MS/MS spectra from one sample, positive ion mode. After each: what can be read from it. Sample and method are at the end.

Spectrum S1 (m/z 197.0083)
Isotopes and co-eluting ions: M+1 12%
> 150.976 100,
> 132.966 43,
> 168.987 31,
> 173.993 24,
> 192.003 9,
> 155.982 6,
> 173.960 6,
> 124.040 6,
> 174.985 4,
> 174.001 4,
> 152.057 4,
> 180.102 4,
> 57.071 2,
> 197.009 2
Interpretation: Likely inorganic or metal-containing ion. Confidence 0.80. Retention time: 515 s. CE 35.

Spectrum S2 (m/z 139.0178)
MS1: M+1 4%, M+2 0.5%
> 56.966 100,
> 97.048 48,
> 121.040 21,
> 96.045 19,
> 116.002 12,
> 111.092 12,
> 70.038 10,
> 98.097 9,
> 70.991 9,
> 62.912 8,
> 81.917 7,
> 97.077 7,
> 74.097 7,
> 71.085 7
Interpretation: No annotation. Retention time: 514 s. CE 35.

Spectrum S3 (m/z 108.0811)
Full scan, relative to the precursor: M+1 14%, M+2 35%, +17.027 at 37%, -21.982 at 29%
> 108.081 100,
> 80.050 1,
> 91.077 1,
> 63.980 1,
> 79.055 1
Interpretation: Ion formula probably C7H10N+. May be an in-source fragment. Confidence 0.56. Retention time: 513 s. CE 35.

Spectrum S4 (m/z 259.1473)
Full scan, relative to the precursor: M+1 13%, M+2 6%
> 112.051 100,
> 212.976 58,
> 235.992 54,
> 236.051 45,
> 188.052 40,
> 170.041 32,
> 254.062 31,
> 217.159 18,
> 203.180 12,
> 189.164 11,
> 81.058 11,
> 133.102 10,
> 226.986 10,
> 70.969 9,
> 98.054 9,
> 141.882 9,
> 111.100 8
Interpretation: Fragments with one fitting formula: 133.102 C10H13+. Retention time: 522 s. CE 35.

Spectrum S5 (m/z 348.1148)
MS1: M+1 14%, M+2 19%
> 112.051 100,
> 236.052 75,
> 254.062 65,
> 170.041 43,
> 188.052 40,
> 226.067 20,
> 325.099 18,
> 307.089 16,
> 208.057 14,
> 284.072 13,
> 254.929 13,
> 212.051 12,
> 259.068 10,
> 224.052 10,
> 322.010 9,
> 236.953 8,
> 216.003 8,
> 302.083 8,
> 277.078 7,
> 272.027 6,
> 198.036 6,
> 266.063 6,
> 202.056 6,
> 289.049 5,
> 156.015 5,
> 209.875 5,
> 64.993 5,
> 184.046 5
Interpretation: Ranked ion formulas (unconfirmed): C11H18N5O8+ (score 0.78, explains 68%). If right, neutral C11H17N5O8, [M+H]+. Fragments with one fitting formula: 112.051 C4H6N3O+. Retention time: 516 s. CE 35.

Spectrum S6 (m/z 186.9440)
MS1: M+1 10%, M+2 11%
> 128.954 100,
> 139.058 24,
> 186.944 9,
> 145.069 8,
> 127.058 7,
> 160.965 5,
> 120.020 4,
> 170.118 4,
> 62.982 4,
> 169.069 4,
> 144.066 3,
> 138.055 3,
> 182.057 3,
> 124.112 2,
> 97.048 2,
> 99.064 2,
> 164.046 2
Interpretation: Likely inorganic or metal-containing ion. Confidence 0.80. Retention time: 501 s. CE 35.

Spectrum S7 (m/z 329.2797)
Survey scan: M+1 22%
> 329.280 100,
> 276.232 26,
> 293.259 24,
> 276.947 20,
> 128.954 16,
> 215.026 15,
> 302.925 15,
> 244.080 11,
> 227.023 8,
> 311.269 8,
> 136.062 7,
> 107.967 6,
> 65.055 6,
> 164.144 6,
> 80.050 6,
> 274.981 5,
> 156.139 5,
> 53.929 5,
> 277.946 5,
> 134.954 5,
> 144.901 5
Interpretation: Composition C18H37N2O3+; not identified further. This scan alone may not settle the call. Retention time: 511 s. CE 35.

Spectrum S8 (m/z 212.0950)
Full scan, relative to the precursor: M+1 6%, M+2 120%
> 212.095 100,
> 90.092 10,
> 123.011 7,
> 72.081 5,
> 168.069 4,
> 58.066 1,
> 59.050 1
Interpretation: Composition C7H18NO4S+; not identified further. Class: Organic sulfonic acids and derivatives. Confidence 1.00. Retention time: 504 s. CE 35.
Candidates for C7H17NO4S [M+H]+, with the chance of each: C[N+](C)(CCO)CCCS(=O)(=O)[O-] 0.30; other 0.70

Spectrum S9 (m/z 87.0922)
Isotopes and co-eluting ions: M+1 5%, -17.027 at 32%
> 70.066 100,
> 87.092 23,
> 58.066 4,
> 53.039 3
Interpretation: C4H11N2+; most likely C4H10N2 as [M+H]+. No structure assigned. Confidence 0.85. Retention time: 507 s. CE 35.
Candidates for C4H10N2 [M+H]+, with the chance of each: 2-methylprop-1-ene-1,1-diamine, CC(C)=C(N)N 0.11; 1-imino-2-methylpropan-2-amine, CC(C)(N)C=N 0.04; but-3-ene-1,1-diamine, C=CCC(N)N 0.04; 2-(methylideneamino)propan-2-amine, C=NC(C)(C)N 0.04; pyrrolidin-3-amine, NC1CCNC1 0.03; other 0.74

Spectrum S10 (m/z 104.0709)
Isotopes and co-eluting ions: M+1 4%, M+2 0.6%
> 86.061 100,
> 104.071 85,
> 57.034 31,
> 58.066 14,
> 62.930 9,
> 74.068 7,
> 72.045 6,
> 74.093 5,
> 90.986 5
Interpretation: Main product ions: 86.061 C4H8NO+, 72.045 C3H6NO+, 58.066 C3H8N+, 57.034 C3H5O+. Likely 3-aminoisobutanoic acid, CC(CN)C(=O)O (C4H9NO2, [M+H]+). Confidence 0.79. Retention time: 517 s. CE 35.
Candidates for C4H9NO2 [M+H]+, with the chance of each: 3-aminoisobutanoic acid, CC(CN)C(=O)O 0.79; other 0.21

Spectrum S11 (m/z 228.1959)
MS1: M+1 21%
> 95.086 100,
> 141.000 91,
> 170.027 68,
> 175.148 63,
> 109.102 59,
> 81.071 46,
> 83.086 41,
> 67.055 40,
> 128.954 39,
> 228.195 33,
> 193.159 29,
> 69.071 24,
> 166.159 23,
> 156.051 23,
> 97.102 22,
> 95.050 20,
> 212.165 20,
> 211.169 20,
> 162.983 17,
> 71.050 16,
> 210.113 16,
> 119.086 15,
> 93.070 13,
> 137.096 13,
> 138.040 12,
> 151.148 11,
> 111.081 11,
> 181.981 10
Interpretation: C13H26NO2+; most likely C13H25NO2 as [M+H]+. No structure assigned. Confidence 0.72. Retention time: 512 s. CE 35.
Candidates for C13H25NO2 [M+H]+, with the chance of each: 13-aminotridec-8-enoic acid, NCCCCC=CCCCCCCC(=O)O 0.33; other 0.67

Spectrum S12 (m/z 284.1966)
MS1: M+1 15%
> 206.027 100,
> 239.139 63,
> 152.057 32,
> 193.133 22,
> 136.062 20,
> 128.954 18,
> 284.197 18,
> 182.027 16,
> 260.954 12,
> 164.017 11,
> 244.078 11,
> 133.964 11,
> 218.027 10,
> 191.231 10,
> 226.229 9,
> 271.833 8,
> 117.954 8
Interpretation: Ion formula probably C14H26N3O3+. This scan alone may not settle the call. Retention time: 516 s. CE 35.

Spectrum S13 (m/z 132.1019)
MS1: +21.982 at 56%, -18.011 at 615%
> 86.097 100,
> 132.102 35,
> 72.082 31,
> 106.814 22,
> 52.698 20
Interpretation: [M+H]+ of C6H13NO2; a weak lead is Leucine, CC(C)CC(N)C(=O)O or something close to it. Class: Carboxylic acids and derivatives. Confidence 0.54. Retention time: 520 s. CE 35.
Candidates for C6H13NO2 [M+H]+, with the chance of each: Leucine, CC(C)CC(N)C(=O)O 0.54; Isoleucine, CCC(C)C(N)C(=O)O 0.09; other 0.37

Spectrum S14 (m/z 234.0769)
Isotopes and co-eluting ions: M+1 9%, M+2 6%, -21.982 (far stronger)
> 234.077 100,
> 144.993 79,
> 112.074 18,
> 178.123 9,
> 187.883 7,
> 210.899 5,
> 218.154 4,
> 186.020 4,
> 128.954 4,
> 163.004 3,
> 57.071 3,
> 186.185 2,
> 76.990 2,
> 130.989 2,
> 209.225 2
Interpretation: Tentatively C[N+](C)(CCO)CCCS(=O)(=O)[O-] (C7H17NO4S, [M+Na]+). Class: Organic sulfonic acids and derivatives. Confidence 0.54. Retention time: 494 s. CE 35.
Candidates for C7H17NO4S [M+Na]+, with the chance of each: C[N+](C)(CCO)CCCS(=O)(=O)[O-] 0.54; other 0.46

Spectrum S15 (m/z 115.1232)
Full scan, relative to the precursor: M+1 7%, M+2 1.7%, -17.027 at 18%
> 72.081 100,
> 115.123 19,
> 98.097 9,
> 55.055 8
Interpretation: C6H15N2+; most likely C6H14N2 as [M+H]+. No structure assigned. Confidence 0.74. Retention time: 507 s. CE 35.
Candidates for C6H14N2 [M+H]+, with the chance of each: 2,4,5-trimethylimidazolidine, CC1NC(C)C(C)N1 0.05; 2-methyl-1,3-diazepane, CC1NCCCCN1 0.04; N'-ethenylbutane-1,4-diamine, C=CNCCCCN 0.04; 2-(aziridin-1-yl)-2-methylpropan-1-amine, CC(C)(CN)N1CC1 0.03; other 0.84

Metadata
Mass spectrometer: Q Exactive
This injection: method: HILIC positive mode DDA; material: standard mix of compounds in water; run type: standard; sample source: Standards; chromatography: HILIC; SeQuant ZIC- pHILIC (150 x 2.1mm,5um)
Project: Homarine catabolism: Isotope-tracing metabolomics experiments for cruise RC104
